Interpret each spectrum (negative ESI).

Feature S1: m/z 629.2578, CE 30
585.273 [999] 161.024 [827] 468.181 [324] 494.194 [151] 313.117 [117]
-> Formula candidates: C27H42N4O11P- (100% of fragment height). The spectrum may be mixed. It comes off at 342 s.

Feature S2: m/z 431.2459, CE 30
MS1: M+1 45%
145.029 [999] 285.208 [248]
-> Ion formula C25H35O6-; adduct and structure open. (p = 0.99). It comes off at 343 s.
Peaks:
- 285.208 C16H29O4- loss of C9H6O2
- 145.029 C9H5O2-

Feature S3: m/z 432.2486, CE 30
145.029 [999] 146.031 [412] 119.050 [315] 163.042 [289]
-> Ion formula C25H35O6-; adduct and structure open. What was isolated is the M+1 isotope of that ion. (p = 0.97). It comes off at 344 s.

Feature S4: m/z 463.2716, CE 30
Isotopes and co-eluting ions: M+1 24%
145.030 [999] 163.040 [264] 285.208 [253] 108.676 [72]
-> Ion formula probably C26H39O7-. (p = 0.73). It comes off at 345 s.
Peaks:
- 285.208 C16H29O4- loss of C10H10O3
- 163.040 C9H7O3-
- 145.030 C9H5O2-

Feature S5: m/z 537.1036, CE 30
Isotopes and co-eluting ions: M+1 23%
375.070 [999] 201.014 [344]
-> [M+Na-2H]- of C25H24O12, probably 3,4-di-O-caffeoylquinic acid, O=C(C=Cc1ccc(O)c(O)c1)OC1CC(O)(C(=O)O)CC(O)C1OC(=O)C=Cc1ccc(O)c(O)c1. Class: Organooxygen compounds. This ion alone may not settle the call. (p = 0.74). It comes off at 347 s.

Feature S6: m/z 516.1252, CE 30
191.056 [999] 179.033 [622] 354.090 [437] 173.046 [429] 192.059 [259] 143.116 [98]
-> [M-H]- of C25H24O12, probably 3,4-di-O-caffeoylquinic acid, O=C(C=Cc1ccc(O)c(O)c1)OC1CC(O)(C(=O)O)CC(O)C1OC(=O)C=Cc1ccc(O)c(O)c1. Class: Organooxygen compounds. What was isolated is the M+1 isotope of that ion. (p = 0.71). It comes off at 348 s.

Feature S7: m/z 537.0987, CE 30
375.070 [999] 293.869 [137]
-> Tentatively 3,4-di-O-caffeoylquinic acid, O=C(C=Cc1ccc(O)c(O)c1)OC1CC(O)(C(=O)O)CC(O)C1OC(=O)C=Cc1ccc(O)c(O)c1 (C25H24O12, [M+Na-2H]-). This ion alone may not settle the call. (p = 0.63). It comes off at 348 s.

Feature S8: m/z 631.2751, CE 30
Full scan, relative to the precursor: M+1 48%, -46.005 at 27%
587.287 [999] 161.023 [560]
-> Ion formula probably C33H43O12-. (p = 0.67). It comes off at 349 s.
Peaks:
- 587.287 C32H43O10- loss of CO2
- 161.023 C9H5O3-

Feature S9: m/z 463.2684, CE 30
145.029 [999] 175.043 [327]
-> Ion formula probably C26H39O7-. A better scan would help confirm this. (p = 0.72). It comes off at 351 s.
Peaks:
- 145.029 C9H5O2-

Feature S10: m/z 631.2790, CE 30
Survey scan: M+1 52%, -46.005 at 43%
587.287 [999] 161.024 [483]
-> Ion formula probably C33H43O12-. (p = 0.67). It comes off at 351 s.
Peaks:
- 587.287 C32H43O10- loss of CO2
- 161.024 C9H5O3-

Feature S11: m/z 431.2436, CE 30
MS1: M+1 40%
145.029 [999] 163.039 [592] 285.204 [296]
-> Ion formula C25H35O6-; adduct and structure open. (p = 0.99). It comes off at 352 s.
Peaks:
- 163.039 C9H7O3-
- 145.029 C9H5O2-

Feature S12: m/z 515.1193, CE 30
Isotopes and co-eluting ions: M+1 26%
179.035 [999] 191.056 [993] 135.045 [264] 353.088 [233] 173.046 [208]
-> [M-H]- of C25H24O12, probably 3,4-di-O-caffeoylquinic acid, O=C(C=Cc1ccc(O)c(O)c1)OC1CC(O)(C(=O)O)CC(O)C1OC(=O)C=Cc1ccc(O)c(O)c1. Class: Organooxygen compounds. (p = 0.70). It comes off at 357 s.
Peaks:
- 353.088 C16H17O9- loss of C9H6O3
- 191.056 C7H11O6- quinate
- 179.035 C9H7O4- caffeate
- 173.046 C7H9O5-
- 135.045 C8H7O2-
Chance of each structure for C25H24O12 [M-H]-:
- 0.70 3,4-di-O-caffeoylquinic acid, O=C(C=Cc1ccc(O)c(O)c1)OC1CC(O)(C(=O)O)CC(O)C1OC(=O)C=Cc1ccc(O)c(O)c1
- 0.05 Isochlorogenic acid A, O=C(C=Cc1ccc(O)c(O)c1)OC1CC(O)(C(=O)O)CC(OC(=O)C=Cc2ccc(O)c(O)c2)C1O
- 0.25 something else

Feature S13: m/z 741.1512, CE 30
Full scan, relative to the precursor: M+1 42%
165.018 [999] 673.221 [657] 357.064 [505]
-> Ion formula probably C38H29O16-. A better scan would help confirm this. It comes off at 359 s.

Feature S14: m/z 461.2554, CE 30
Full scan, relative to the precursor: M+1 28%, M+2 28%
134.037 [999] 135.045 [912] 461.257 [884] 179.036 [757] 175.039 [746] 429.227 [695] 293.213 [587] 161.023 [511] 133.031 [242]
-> Ion formula probably C26H37O7-. (p = 0.51). It comes off at 361 s.
Peaks:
- 461.257 C26H37O7- (precursor)
- 429.227 C25H33O6- loss of CH4O
- 293.213 C18H29O3- loss of C8H8O4
- 179.036 C9H7O4-
- 175.039 C10H7O3-
- 135.045 C8H7O2-
- 134.037 C8H6O2-•

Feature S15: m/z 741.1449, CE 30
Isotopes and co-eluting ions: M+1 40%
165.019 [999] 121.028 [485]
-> Tentatively O=C(O)c1ccc(C(=O)OCCOC(=O)c2ccc(C(=O)OCCOC(=O)c3ccc(C(=O)OCCOC(=O)c4ccc(C(=O)O)cc4)cc3)cc2)cc1 (C38H30O16, [M-H]-). (p = 0.55). It comes off at 361 s.
Peaks:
- 165.019 C8H5O4-
Chance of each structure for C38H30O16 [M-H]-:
- 0.55 O=C(O)c1ccc(C(=O)OCCOC(=O)c2ccc(C(=O)OCCOC(=O)c3ccc(C(=O)OCCOC(=O)c4ccc(C(=O)O)cc4)cc3)cc2)cc1
- 0.03 O=C(O)c1cccc(C(=O)OCCOC(=O)c2cccc(C(=O)OCCOC(=O)c3cccc(C(=O)OCCOC(=O)c4cccc(C(=O)O)c4)c3)c2)c1 (in silico)
- 0.42 something else

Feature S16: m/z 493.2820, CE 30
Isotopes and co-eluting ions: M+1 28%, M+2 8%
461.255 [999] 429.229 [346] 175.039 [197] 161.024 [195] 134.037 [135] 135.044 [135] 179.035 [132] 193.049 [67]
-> Likely formula C27H42O8 ([M-H]-, ion C27H41O8-). (p = 0.72). It comes off at 361 s.
Peaks:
- 461.255 C26H37O7- loss of CH4O
- 429.229 C25H33O6- loss of C2H8O2
- 179.035 C9H7O4-
- 175.039 C10H7O3-
- 161.024 C9H5O3-
- 135.044 C8H7O2-
- 134.037 C8H6O2-•

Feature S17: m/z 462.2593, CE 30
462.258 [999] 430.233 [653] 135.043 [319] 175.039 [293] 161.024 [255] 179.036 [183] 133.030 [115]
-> Ion formula probably C26H37O7-. What was isolated is the M+1 isotope of that ion. (p = 0.81). It comes off at 362 s.

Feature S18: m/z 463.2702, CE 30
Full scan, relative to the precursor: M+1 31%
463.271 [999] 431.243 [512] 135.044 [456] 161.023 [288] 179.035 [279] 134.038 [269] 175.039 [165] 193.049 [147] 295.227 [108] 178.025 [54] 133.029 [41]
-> Ion formula probably C26H39O7-. A better scan would help confirm this. (p = 0.80). It comes off at 363 s.
Peaks:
- 463.271 C26H39O7- (precursor)
- 431.243 C25H35O6- loss of CH4O
- 295.227 C18H31O3- loss of C8H8O4
- 179.035 C9H7O4-
- 175.039 C10H7O3-
- 135.044 C8H7O2-
- 134.038 C8H6O2-•
- 133.029 C8H5O2-

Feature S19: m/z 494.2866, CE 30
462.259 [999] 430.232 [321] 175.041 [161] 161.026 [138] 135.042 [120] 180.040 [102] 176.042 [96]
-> Ion formula probably C27H41O8-. What was isolated is the M+1 isotope of that ion. (p = 0.75). It comes off at 366 s.

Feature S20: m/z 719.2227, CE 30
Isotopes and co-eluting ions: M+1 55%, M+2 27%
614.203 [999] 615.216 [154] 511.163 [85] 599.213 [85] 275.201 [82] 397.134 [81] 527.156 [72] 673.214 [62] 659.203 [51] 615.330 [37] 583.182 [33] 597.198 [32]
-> Formula candidates: C45H36O7P- (90% of fragment height). It comes off at 368 s.

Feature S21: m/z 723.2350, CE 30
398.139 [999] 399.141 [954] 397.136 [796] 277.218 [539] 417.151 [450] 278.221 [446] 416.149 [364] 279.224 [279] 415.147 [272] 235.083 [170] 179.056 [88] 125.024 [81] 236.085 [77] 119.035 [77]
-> No annotation. The spectrum may be mixed. It comes off at 373 s.

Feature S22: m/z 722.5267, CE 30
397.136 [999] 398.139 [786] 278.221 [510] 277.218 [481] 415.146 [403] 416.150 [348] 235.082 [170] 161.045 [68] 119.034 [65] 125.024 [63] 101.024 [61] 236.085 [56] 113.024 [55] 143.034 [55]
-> Low-mass fragments fit 113.024 C5H5O3-, 101.024 C4H5O3-. The spectrum may be mixed. It comes off at 374 s.

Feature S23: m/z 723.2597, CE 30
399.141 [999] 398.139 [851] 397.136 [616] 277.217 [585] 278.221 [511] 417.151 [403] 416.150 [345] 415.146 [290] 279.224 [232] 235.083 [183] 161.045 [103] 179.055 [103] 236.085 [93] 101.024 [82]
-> Low-mass fragments fit 101.024 C4H5O3-. The spectrum may be mixed. It comes off at 374 s.

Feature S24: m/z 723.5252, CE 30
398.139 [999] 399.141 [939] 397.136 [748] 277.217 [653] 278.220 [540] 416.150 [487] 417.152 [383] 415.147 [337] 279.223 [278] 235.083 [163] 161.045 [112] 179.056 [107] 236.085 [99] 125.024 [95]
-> No annotation. The spectrum may be mixed. It comes off at 374 s.

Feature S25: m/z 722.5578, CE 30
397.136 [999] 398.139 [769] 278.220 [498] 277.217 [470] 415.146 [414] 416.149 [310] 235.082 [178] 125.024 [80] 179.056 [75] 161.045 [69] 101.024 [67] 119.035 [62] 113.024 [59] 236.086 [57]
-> Likely multiply charged ion. This ion alone may not settle the call. (p = 0.90) The spectrum may be mixed. It comes off at 375 s.

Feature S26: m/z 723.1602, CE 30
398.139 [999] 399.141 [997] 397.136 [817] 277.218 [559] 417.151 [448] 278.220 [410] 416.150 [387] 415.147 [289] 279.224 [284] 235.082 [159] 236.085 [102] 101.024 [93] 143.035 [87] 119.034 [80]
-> Low-mass fragments fit 101.024 C4H5O3-. The spectrum may be mixed. It comes off at 375 s.

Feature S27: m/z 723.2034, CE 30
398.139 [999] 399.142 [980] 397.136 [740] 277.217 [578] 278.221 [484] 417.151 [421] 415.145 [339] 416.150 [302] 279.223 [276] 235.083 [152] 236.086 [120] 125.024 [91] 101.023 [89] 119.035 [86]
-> Low-mass fragments fit 101.023 C4H5O3-. The spectrum may be mixed. It comes off at 376 s.

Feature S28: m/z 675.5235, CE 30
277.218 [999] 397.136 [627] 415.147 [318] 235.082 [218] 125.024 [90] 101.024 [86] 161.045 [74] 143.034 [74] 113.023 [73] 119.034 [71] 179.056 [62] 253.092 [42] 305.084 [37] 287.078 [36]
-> Low-mass fragments fit 113.023 C5H5O3-, 101.024 C4H5O3-. The spectrum may be mixed. It comes off at 377 s.

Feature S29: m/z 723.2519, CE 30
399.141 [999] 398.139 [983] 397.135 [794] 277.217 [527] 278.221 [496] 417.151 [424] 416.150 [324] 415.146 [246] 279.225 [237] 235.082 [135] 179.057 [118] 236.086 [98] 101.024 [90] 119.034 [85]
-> Low-mass fragments fit 101.024 C4H5O3-. The spectrum may be mixed. It comes off at 380 s.

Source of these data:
Source: Ipomoea batatas
Mass spectrometer: Shimadzu LCMS-9030
Sample: method: reversed-phase C18, negative mode, Shimadzu LCMS-9030 qTOF; extract: 80% methanol; strain: Jane; material: leaves; chromatography: Reversed phase; Shim pack Velox C18 (100 x 2.1 mm, 2.7 um); number: 1
Dataset: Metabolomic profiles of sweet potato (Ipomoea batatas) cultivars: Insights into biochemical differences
